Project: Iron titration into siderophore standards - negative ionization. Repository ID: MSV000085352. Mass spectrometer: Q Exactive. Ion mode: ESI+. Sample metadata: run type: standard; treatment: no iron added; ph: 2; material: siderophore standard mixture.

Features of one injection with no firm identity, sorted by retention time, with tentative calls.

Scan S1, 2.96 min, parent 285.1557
m/z 285.156, 1000 (C12H21N4O4+ precursor); 208.109, 278 (C10H14N3O2+ (loss of C2H7NO2)); 210.123, 180 (C10H16N3O2+ (loss of C2H5NO2)); 192.114, 167 (C10H14N3O+ (loss of C2H7NO3)); 207.124, 156 (C10H15N4O+ (loss of C2H6O3)); 191.129, 128 (C10H15N4+ (loss of C2H6O4)); 97.077, 111 (C5H9N2+); 113.071, 90 (C5H9N2O+); 190.121, 72 (C10H14N4+•); 268.154, 66 (C12H20N4O3+•); 124.088, 52 (C6H10N3+); 150.079, 50 (C8H10N2O+•); 208.127, 47; 165.090, 44 (C8H11N3O+•)
Best ion formula, uncertain: C12H21N4O4+. (p = 0.71)

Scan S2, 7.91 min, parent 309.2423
m/z 309.242, 1000 (C19H33O3+ precursor); 291.232, 313 (C19H31O2+ (loss of H2O)); 230.999, 132; 107.086, 118 (C8H11+); 165.127, 118 (C11H17O+); 221.117, 114; 93.070, 95 (C7H9+); 216.983, 87; 85.029, 84 (C4H5O2+); 95.086, 82 (C7H11+); 193.159, 76 (C13H21O+); 81.070, 66 (C6H9+); 115.039, 65 (C5H7O3+); 105.070, 63 (C8H9+)
Ion formula C19H33O3+; adduct and structure open. A better scan would help confirm this. (p = 0.92)

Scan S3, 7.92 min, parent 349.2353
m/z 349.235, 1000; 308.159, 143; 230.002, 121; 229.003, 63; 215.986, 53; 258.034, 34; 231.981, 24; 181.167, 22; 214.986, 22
Best ion formula, uncertain: C19H34NaO4+. This ion alone may not settle the call.

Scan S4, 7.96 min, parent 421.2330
m/z 421.233, 1000 (C18H39NaO7P+ precursor); 146.982, 351 (C2H5NaO4P+); 321.144, 248 (C12H27NaO6P+); 311.103, 117; 221.055, 88 (C6H15NaO5P+); 311.134, 75; 311.066, 54; 203.044, 47 (C6H13NaO4P+); 193.889, 39; 214.870, 38; 147.962, 36
[M+Na]+ of C18H39O7P; best candidate, uncertain: Tri(butoxyethyl)phosphate, CCCCOCCOP(=O)(OCCOCCCC)OCCOCCCC. (p = 0.62).
Structure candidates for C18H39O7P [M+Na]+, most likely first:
- Tri(butoxyethyl)phosphate, CCCCOCCOP(=O)(OCCOCCCC)OCCOCCCC, p=68%
- not listed, p=32%

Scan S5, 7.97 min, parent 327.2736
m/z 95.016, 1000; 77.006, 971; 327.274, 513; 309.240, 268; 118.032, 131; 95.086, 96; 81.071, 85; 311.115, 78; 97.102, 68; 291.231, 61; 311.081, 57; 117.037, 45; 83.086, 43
Small ions: 97.102 C7H13+, 95.086 C7H11+, 81.071 C6H9+.

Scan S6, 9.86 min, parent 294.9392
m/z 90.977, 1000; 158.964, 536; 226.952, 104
Likely inorganic or metal-containing ion. (p = 0.80)
